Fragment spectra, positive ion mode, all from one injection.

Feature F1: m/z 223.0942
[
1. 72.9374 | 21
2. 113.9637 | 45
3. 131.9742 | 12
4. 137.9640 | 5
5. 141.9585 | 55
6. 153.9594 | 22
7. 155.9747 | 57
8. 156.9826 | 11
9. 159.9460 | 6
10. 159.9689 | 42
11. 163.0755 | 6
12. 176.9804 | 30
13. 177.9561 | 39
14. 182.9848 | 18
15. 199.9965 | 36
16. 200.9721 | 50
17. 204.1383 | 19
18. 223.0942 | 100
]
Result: Reads as inorganic or metal-containing ion. Estimated probability 0.80. tR 2.5 min.

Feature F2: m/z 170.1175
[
1. 55.0547 | 22 C4H7+
2. 67.0545 | 18 C5H7+
3. 79.0544 | 24 C6H7+
4. 83.0856 | 38 C6H11+
5. 88.9526 | 15
6. 88.9685 | 14
7. 89.0709 | 14
8. 93.0698 | 12 C7H9+
9. 97.1012 | 57 C7H13+
10. 107.0855 | 55 C8H11+
11. 124.1121 | 33 C8H14N+
12. 125.0960 | 50 C8H13O+
13. 128.9507 | 100
14. 135.0803 | 27 C9H11O+
15. 142.1225 | 16 C8H16NO+
16. 146.9613 | 51
17. 148.0183 | 14
18. 170.1175 | 33 C9H16NO2+ (precursor)
]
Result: Composition C9H16NO2+; not identified further. Estimated probability 0.99. tR 2.6 min.

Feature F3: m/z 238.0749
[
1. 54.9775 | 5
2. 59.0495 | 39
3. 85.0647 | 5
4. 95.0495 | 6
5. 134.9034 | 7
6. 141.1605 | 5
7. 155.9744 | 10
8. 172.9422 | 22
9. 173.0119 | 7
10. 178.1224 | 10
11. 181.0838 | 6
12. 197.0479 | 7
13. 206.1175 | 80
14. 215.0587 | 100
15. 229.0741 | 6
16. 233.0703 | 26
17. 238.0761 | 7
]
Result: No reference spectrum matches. Formula: undetermined. Small ions: 95.0495 C6H7O+, 59.0495 C3H7O+. tR 2.6 min.

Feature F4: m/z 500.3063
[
1. 69.0339 | 16 C4H5O+
2. 83.0492 | 8 C5H7O+
3. 87.0441 | 53 C4H7O2+
4. 89.0597 | 100 C4H9O2+
5. 99.0440 | 56 C5H7O2+
6. 111.0442 | 37 C6H7O2+
7. 125.0596 | 17 C7H9O2+
8. 129.0542 | 7 C6H9O3+
9. 131.0703 | 8 C6H11O3+
10. 133.0859 | 63 C6H13O3+
11. 151.0961 | 14 C6H15O4+
12. 155.0703 | 34 C8H11O3+
13. 173.0810 | 8 C8H13O4+
14. 177.1124 | 14 C8H17O4+
15. 195.1223 | 8 C8H19O5+
16. 305.1591 | 19
17. 455.2476 | 86 C20H39O11+
18. 500.3051 | 18 C22H46NO11+ (precursor)
]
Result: Tentative composition C22H46NO11+. Estimated probability 0.64. tR 2.6 min.
Possible structures for C22H42O11 [M+NH4]+ (probability): CCOCCOCCOCCOC1COC2C(OCCOCCOCCOCCO)COC12 (in silico) (0.12); something else (0.88)

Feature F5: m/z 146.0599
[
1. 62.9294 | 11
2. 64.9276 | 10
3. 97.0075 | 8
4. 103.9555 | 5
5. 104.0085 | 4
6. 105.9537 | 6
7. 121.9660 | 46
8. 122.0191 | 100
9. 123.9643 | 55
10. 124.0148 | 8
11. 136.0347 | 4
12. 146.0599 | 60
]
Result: Tentative composition C9H8NO+. Much of the strong signal is not assigned to this ion. tR 2.7 min.

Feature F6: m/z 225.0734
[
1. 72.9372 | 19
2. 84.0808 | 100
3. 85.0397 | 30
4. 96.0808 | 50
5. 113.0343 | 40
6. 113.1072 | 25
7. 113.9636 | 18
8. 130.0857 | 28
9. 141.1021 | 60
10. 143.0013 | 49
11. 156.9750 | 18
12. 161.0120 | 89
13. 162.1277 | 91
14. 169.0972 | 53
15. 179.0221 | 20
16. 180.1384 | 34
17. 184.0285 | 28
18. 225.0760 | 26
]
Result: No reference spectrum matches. Formula: undetermined. Small ions: 85.0397 C3H5N2O+. tR 2.7 min.

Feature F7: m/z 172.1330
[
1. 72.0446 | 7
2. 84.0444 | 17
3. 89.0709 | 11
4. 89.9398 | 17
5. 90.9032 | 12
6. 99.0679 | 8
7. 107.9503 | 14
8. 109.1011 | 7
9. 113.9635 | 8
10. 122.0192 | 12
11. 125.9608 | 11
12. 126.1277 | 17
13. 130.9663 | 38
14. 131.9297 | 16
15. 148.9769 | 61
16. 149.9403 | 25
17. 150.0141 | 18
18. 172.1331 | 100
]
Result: Likely formula C9H17NO2 ([M+H]+, ion C9H18NO2+). Much of the strong signal is not assigned to this ion. tR 2.7 min.

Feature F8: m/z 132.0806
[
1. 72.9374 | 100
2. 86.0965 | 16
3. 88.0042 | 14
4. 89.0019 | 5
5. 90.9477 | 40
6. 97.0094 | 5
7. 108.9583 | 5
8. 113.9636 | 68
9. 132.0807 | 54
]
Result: Tentative composition C9H10N+. Much of the strong signal is not assigned to this ion. tR 2.7 min.

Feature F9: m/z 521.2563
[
1. 89.0597 | 39 C4H9O2+
2. 133.0861 | 23 C6H13O3+
3. 177.1116 | 8 C8H17O4+
4. 521.2565 | 100 C22H42NaO12+ (precursor)
]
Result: Likely formula C22H42O12 ([M+Na]+, ion C22H42NaO12+). Another ion of the same compound would help confirm this. Estimated probability 0.87. tR 2.7 min.

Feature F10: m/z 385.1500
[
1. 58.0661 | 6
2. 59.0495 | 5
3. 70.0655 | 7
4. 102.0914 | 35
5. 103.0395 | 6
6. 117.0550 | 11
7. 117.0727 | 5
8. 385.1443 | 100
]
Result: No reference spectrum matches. Candidate ion formulas, none certain: C19H21N4O5+ (78% of fragment height). Top candidate: [M+H]+ of C19H20N4O5. Under C19H21N4O5+: assigned ions: 117.0550 C5H9O3+, 103.0395 C4H7O3+, 102.0914 C5H12NO+, 70.0655 C4H8N+, 59.0495 C3H7O+. tR 2.8 min.

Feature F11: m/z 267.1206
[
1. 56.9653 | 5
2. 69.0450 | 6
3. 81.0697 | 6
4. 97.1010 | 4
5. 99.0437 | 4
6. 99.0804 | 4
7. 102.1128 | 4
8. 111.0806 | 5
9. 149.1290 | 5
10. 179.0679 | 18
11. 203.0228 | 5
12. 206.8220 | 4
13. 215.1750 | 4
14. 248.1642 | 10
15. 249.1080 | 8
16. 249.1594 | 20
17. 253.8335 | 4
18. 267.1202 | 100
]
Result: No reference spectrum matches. Formula: undetermined. Small ions: 149.1290 C6H17N2O2+, 111.0806 C7H11O+, 99.0804 C6H11O+, 99.0437 C5H7O2+, 97.1010 C7H13+, 81.0697 C6H9+, 69.0450 C3H5N2+. tR 2.8 min.

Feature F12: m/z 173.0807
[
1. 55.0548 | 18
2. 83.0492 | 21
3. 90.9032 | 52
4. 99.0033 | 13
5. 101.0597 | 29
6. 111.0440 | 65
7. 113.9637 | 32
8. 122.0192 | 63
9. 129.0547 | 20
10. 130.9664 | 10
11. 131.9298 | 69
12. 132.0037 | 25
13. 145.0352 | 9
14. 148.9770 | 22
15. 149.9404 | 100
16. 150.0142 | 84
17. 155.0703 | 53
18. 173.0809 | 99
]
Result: Composition C8H13O4+; not identified further. May be an in-source fragment. Much of the strong signal is not assigned to this ion. tR 2.8 min.

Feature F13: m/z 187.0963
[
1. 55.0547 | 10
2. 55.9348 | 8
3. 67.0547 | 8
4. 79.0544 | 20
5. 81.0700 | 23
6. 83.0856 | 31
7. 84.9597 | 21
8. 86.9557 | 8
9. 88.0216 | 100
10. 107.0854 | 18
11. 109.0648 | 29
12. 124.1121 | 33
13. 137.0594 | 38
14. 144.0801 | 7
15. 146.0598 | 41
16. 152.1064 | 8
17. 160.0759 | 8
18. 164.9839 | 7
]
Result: Composition C9H15O4+; not identified further. A better scan would help confirm this. Much of the strong signal is not assigned to this ion. tR 2.8 min.

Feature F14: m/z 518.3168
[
1. 69.0338 | 14 C4H5O+
2. 70.0653 | 6
3. 83.0496 | 9 C5H7O+
4. 86.0965 | 13
5. 87.0441 | 66 C4H7O2+
6. 88.0471 | 7
7. 89.0596 | 100 C4H9O2+
8. 90.0627 | 8
9. 103.0388 | 87 C4H7O3+
10. 111.0442 | 23 C6H7O2+
11. 112.0477 | 8
12. 131.0702 | 7 C6H11O3+
13. 133.0860 | 69 C6H13O3+
14. 147.0648 | 8 C6H11O4+
15. 177.1116 | 11 C8H17O4+
16. 235.1159 | 7
17. 274.1036 | 7
18. 323.7965 | 7
]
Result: Likely formula C22H44O12 ([M+NH4]+, ion C22H48NO12+). Class: Carboxylic acids and derivatives. Estimated probability 0.90. tR 2.8 min.
Possible structures for C22H44O12 [M+NH4]+ (probability): CCOC(=O)COCCOCCOCCOCCOCCOCCOCCOCCOCCO (in silico) (0.20); COC(=O)CCOCCOCCOCCOCCOCCOCCOCCOCCOCCO (0.03); something else (0.77)

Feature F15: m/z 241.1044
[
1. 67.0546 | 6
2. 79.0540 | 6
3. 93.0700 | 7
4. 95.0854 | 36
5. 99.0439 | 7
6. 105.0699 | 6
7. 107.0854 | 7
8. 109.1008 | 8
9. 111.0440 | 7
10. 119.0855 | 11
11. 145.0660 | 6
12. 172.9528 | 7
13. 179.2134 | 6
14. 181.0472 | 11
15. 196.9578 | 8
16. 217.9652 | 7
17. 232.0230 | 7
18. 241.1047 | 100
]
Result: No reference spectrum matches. Formula: undetermined. Small ions: 109.1008 C8H13+, 105.0699 C8H9+, 99.0439 C5H7O2+, 95.0854 C7H11+, 79.0540 C6H7+, 67.0546 C5H7+. tR 2.9 min.

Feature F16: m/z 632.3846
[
1. 69.0338 | 12 C4H5O+
2. 83.0492 | 4 C5H7O+
3. 87.0440 | 35 C4H7O2+
4. 89.0597 | 100 C4H9O2+
5. 99.0439 | 24 C5H7O2+
6. 111.0441 | 20 C6H7O2+
7. 131.0700 | 7 C6H11O3+
8. 133.0858 | 60 C6H13O3+
9. 155.0703 | 27 C8H11O3+
10. 173.0806 | 8 C8H13O4+
11. 177.1124 | 15 C8H17O4+
12. 587.3271 | 8 C26H51O14+
]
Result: Tentative composition C28H58NO14+. Estimated probability 0.59. tR 2.9 min.

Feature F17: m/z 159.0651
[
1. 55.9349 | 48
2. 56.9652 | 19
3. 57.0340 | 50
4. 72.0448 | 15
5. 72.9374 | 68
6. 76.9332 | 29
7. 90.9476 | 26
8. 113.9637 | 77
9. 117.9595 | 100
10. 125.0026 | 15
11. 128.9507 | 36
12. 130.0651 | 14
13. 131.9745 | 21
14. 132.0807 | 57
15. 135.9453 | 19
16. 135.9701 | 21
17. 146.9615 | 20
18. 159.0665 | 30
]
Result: Tentative composition C7H11O4+. The call may need more than this one scan. Much of the strong signal is not assigned to this ion. tR 2.9 min.

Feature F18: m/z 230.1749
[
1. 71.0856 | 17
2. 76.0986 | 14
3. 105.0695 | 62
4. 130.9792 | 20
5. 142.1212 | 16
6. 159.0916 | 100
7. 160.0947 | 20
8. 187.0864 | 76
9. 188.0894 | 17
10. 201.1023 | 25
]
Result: Tentative composition C12H24NO3+. A better scan would help confirm this. tR 2.9 min.

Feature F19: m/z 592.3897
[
1. 87.0441 | 14 C4H7O2+
2. 89.0597 | 100 C4H9O2+
3. 133.0857 | 72 C6H13O3+
4. 177.1119 | 19 C8H17O4+
]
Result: Likely formula C26H54O13 ([M+NH4]+, ion C26H58NO13+). Class: Organooxygen compounds. Estimated probability 0.82. tR 3.0 min.
Possible structures for C26H54O13 [M+NH4]+ (probability): CCOCCOCCOCCOCCOCCOCCOCCOCCOCCOCCOCCOCCO (0.16); OCCOCCOCCOCCOCCOCCCCOCCOCCOCCOCCOCCOCCO (0.09); something else (0.75)

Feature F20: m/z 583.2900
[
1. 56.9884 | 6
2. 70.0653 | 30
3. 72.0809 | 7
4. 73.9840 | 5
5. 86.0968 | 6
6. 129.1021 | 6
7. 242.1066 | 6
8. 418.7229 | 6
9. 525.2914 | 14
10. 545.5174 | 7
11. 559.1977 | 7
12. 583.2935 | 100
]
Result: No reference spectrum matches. Formula: undetermined. Small ions: 129.1021 C6H13N2O+, 86.0968 C5H12N+, 72.0809 C4H10N+, 70.0653 C4H8N+. tR 3.0 min.

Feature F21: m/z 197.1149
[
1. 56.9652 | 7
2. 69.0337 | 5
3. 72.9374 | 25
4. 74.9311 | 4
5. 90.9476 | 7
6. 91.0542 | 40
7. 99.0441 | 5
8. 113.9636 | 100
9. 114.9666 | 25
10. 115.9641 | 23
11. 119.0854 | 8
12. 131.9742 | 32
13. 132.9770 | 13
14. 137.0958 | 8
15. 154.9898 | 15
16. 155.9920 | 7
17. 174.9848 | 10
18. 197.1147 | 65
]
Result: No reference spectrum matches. Formula: undetermined. tR 3.1 min.

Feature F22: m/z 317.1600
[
1. 55.0547 | 22 C4H7+
2. 57.0340 | 23 C3H5O+
3. 69.0337 | 100 C4H5O+
4. 73.0285 | 23 C3H5O2+
5. 81.0337 | 22 C5H5O+
6. 83.0491 | 48 C5H7O+
7. 83.0856 | 15 C6H11+
8. 87.0439 | 32 C4H7O2+
9. 89.0597 | 70 C4H9O2+
10. 97.1011 | 67 C7H13+
11. 99.0438 | 22 C5H7O2+
12. 111.0440 | 80 C6H7O2+
13. 125.0960 | 76 C8H13O+
14. 129.0544 | 95 C6H9O3+
15. 133.0860 | 20 C6H13O3+
16. 189.1120 | 78 C9H17O4+
17. 277.0037 | 22
18. 299.1477 | 36 C15H23O6+
]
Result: Likely formula C15H24O7 ([M+H]+, ion C15H25O7+). Estimated probability 0.72. tR 3.1 min.
Possible structures for C15H24O7 [M+H]+ (probability): O=C(O)CCCCCCCC(=O)OC1COC2C(O)COC12 (in silico) (0.16); something else (0.84)

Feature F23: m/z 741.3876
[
1. 87.0440 | 18 C4H7O2+
2. 89.0597 | 100 C4H9O2+
3. 133.0858 | 64 C6H13O3+
4. 177.1121 | 6 C8H17O4+
5. 741.3882 | 33 C32H62NaO17+ (precursor)
]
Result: Likely formula C32H62O17 ([M+Na]+, ion C32H62NaO17+). Another ion of the same compound would help confirm this. Estimated probability 0.79. tR 3.2 min.

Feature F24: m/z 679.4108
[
1. 87.0441 | 19 C4H7O2+
2. 89.0597 | 100 C4H9O2+ (*CCOCCO)
3. 103.0389 | 8 C4H7O3+
4. 133.0858 | 53 C6H13O3+ (*CCOCCOCCO)
5. 177.1121 | 10 C8H17O4+ (*CCOCCOCCOCCO)
]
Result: Likely HO-PEG15-OH, OCCOCCOCCOCCOCCOCCOCCOCCOCCOCCOCCOCCOCCOCCOCCO (C30H62O16, [M+H]+). Class: Organooxygen compounds. Estimated probability 0.86. tR 3.2 min.
Possible structures for C30H62O16 [M+H]+ (probability): HO-PEG15-OH, OCCOCCOCCOCCOCCOCCOCCOCCOCCOCCOCCOCCOCCOCCOCCO (0.86); something else (0.14)

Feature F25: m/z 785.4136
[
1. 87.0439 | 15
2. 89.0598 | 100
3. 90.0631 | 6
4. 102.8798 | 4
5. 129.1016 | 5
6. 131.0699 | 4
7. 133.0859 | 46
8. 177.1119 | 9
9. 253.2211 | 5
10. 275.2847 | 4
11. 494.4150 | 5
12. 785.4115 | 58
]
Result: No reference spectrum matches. Formula: undetermined. Small ions: 133.0859 C6H13O3+, 89.0598 C4H9O2+, 87.0439 C4H7O2+. tR 3.2 min.

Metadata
Species: Mus musculus
Instrument: Q Exactive
Study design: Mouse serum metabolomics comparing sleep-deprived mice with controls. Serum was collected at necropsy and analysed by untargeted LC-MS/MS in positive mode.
Treatment: sleep deprivation
Method: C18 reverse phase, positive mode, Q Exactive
Strain: C57BL/6N
Extract: methanol-water (4:1)
Material: serum
Title: ONR Primary - plasma
Tags: sleep, GNPS, plasma, metabolomics
